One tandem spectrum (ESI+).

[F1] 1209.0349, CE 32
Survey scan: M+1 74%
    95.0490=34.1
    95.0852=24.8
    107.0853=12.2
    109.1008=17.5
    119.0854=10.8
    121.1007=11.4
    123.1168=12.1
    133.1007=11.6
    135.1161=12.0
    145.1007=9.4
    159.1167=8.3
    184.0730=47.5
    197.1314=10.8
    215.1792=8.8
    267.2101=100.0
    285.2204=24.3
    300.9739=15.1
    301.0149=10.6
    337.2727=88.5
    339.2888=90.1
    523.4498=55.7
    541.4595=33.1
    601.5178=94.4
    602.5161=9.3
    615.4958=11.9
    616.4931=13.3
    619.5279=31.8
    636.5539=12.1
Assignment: Low-mass fragments fit 109.1008 C8H13+, 107.0853 C8H11+, 95.0852 C7H11+. Formula: undetermined. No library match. Eluted at 9.0 min.

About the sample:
Sample origin: Mus musculus
Instrument: Thermo Q Exactive HF hybrid Orbitrap
Sample metadata: medium: standard chow diet; material: liver
Project: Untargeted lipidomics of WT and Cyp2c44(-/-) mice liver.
